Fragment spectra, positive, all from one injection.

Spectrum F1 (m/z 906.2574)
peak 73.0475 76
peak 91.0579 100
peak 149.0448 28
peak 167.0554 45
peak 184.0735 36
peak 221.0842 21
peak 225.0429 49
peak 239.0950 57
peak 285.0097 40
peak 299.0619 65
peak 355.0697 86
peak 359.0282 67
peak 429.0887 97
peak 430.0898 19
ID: Likely siloxane background ion. It comes off at 688 s.

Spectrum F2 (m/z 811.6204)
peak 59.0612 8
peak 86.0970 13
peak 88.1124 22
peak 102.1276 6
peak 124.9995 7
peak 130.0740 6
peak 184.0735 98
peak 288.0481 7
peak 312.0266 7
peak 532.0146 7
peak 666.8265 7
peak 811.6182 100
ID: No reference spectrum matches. Formula: undetermined. Small ions: 102.1276 C6H16N+, 88.1124 C5H14N+, 86.0970 C5H12N+, 59.0612 C2H7N2+. It comes off at 732 s.

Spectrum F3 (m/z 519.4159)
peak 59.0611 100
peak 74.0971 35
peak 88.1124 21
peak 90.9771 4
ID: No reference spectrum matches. Candidate ion formulas, none certain: C31H55N2O4+ 0.62. If right, neutral C31H54N2O4, [M+H]+. If C31H55N2O4+: assigned ions: 88.1124 C5H14N+, 74.0971 C4H12N+, 59.0611 C2H7N2+. It comes off at 992 s.

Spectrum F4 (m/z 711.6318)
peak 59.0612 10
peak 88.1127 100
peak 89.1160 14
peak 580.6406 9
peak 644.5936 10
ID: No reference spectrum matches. Formula: undetermined. Small ions: 88.1127 C5H14N+, 59.0612 C2H7N2+. It comes off at 688 s.

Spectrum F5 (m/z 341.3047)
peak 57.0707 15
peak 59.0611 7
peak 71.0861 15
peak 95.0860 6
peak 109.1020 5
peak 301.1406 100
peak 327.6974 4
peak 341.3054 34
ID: Composition C21H41O3+; not identified further. Some main peaks are unassigned, so the spectrum may be mixed. It comes off at 683 s.

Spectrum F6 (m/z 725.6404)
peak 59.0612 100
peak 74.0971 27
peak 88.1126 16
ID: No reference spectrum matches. Formula: undetermined. Small ions: 88.1126 C5H14N+, 74.0971 C4H12N+, 59.0612 C2H7N2+. It comes off at 707 s.

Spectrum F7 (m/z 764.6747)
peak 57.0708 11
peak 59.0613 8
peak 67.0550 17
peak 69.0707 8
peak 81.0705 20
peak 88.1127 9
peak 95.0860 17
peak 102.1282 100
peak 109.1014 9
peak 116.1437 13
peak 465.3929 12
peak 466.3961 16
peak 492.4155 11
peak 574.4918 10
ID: Tentative composition C47H90NO6+. It comes off at 710 s.
Assigned peaks: 465.3929: C29H53O4+ | 109.1014: C8H13+ | 95.0860: C7H11+ | 81.0705: C6H9+ | 69.0707: C5H9+ | 67.0550: C5H7+ | 57.0708: C4H9+

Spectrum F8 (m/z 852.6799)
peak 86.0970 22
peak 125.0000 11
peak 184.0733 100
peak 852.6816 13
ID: A weak lead: PC O-42:4, C50H94NO7P, [M+H]+. It comes off at 661 s.
Assigned peaks: 852.6816: precursor | 184.0733: C5H15NO4P+ | 125.0000: C2H6O4P+ | 86.0970: C5H12N+

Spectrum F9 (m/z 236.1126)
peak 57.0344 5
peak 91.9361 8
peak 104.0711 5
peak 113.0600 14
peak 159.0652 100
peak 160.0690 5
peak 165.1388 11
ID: Likely triacetin, CC(=O)OCC(COC(C)=O)OC(C)=O or a close isomer (C9H14O6, [M+NH4]+). It comes off at 1044 s.
Assigned peaks: 159.0652: C7H11O4+ (C2H7NO2 lost) | 113.0600: C6H9O2+ | 57.0344: C3H5O+
Possible structures for C9H14O6 [M+NH4]+ (probability): triacetin, CC(=O)OCC(COC(C)=O)OC(C)=O, p=41% | 1,1-diacetyloxypropan-2-yl acetate, CC(=O)OC(C)C(OC(C)=O)OC(C)=O, p=4% | other, p=55%

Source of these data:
Source: Homo sapiens
Run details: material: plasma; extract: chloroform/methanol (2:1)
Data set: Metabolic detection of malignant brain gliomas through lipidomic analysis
Keywords: Malignant brain gliomas, Lipidomics
Repository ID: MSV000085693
